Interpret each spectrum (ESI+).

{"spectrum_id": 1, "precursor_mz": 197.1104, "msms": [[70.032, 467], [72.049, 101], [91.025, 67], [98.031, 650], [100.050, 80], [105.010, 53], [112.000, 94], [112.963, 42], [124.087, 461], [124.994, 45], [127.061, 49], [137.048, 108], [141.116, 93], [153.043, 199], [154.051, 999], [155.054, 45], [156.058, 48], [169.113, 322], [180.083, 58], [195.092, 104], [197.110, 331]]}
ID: By mass alone: 100.050 C3H6N3O+. Formula: undetermined. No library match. Retention time: 281 s.

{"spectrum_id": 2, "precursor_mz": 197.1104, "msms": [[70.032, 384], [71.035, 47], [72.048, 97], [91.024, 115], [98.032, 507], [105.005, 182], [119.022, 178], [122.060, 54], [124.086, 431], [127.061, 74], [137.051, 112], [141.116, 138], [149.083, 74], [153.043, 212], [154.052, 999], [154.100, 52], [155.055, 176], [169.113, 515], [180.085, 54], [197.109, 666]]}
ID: Formula: undetermined. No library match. Retention time: 282 s.

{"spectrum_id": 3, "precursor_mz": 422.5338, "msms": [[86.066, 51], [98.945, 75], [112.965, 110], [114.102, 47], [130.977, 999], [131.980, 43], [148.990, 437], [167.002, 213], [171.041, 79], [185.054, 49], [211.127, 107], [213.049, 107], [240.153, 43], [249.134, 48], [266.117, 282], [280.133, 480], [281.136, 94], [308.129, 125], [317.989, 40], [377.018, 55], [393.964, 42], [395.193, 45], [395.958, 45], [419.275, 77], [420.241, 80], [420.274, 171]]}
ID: Reads as inorganic or metal-containing ion. A better scan would help confirm this. Retention time: 283 s.

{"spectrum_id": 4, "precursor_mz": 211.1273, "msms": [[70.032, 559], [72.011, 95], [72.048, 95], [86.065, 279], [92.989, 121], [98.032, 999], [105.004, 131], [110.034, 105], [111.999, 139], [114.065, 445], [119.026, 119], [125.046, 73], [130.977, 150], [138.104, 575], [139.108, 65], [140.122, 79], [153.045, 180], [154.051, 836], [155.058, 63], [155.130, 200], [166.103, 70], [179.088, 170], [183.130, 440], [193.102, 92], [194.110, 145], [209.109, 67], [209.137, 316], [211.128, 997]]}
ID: Formula: undetermined. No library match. Retention time: 283 s.

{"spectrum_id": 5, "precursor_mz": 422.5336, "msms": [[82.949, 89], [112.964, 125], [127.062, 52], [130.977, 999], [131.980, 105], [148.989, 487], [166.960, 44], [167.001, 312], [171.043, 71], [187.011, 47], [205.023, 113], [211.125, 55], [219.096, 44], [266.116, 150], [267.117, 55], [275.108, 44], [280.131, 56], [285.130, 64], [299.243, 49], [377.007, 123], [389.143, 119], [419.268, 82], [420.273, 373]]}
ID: Reads as inorganic or metal-containing ion. Retention time: 284 s.

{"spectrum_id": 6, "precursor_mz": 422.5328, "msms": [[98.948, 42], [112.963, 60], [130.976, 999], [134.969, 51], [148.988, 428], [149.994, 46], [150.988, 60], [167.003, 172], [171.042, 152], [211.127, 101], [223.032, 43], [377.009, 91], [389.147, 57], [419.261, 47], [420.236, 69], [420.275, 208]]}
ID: Reads as inorganic or metal-containing ion. Retention time: 286 s.

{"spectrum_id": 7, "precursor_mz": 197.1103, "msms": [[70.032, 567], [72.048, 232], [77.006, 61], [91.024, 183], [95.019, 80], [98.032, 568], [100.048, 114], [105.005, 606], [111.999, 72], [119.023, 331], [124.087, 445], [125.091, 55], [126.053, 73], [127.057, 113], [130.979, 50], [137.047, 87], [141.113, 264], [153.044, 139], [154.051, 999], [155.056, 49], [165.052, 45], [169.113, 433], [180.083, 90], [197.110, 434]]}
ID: Formula: undetermined. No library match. Retention time: 287 s.

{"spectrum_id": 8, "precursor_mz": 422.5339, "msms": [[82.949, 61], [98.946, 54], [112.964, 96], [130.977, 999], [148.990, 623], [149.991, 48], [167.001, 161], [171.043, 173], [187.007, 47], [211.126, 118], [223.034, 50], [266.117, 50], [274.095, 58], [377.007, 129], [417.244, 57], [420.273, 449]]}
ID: Reads as inorganic or metal-containing ion. Retention time: 287 s.

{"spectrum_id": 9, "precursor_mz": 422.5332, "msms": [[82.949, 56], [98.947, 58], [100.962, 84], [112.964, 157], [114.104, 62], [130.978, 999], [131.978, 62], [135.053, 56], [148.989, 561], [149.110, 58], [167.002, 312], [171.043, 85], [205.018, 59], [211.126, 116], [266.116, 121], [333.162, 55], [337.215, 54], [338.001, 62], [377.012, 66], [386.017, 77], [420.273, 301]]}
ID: Reads as inorganic or metal-containing ion. Retention time: 289 s.

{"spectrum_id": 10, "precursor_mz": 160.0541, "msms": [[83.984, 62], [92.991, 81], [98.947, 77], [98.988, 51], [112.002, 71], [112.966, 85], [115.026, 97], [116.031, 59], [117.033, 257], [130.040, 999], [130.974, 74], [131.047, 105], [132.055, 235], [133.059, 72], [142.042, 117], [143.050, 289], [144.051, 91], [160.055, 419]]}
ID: Losses from the precursor: H2O to 142.042. Formula: undetermined. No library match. Retention time: 300 s.

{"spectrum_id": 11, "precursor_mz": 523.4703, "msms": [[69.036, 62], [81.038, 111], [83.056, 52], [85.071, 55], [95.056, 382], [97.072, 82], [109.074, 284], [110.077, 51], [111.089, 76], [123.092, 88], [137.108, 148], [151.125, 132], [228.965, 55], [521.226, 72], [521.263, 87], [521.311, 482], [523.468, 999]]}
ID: By mass alone: 137.108 C8H13N2+, 123.092 C7H11N2+. Formula: undetermined. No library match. Retention time: 320 s.

{"spectrum_id": 12, "precursor_mz": 689.4367, "msms": [[194.985, 999], [495.437, 185, "C29H60NaO4+"], [496.438, 64], [517.422, 54, "C31H58NaO4+"], [523.470, 138, "C31H64NaO4+"], [689.437, 128, "C34H67NaO10P+ precursor"]]}
ID: Best ion formula, uncertain: C34H67NaO10P+. Retention time: 336 s.

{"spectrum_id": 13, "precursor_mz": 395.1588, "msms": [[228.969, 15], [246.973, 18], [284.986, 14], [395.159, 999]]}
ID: Best ion formula, uncertain: C20H24N2NaO5+. A better scan would help confirm this. Retention time: 339 s.

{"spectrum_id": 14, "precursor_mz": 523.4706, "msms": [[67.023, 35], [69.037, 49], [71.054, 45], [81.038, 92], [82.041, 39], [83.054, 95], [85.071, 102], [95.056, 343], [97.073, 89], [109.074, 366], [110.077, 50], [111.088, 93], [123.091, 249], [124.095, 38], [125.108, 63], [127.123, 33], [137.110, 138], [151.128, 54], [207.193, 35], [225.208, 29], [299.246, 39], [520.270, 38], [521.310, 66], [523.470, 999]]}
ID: By mass alone: 127.123 C7H15N2+, 125.108 C7H13N2+. Formula: undetermined. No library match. Retention time: 349 s.

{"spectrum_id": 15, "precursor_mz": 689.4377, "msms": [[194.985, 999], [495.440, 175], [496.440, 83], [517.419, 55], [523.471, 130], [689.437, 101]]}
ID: Best ion formula, uncertain: C34H67NaO10P+. Retention time: 351 s.

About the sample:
Organism listed for the study: Skin microbe isolates
Instrument: impact HD
Medium: TSB
Material: culture extract of skin isolate
Extract: SPE HLB, 100% MeOH elution
Setting: human skin isolate
Data set: Human Skin Microbiome Isolates
Keywords: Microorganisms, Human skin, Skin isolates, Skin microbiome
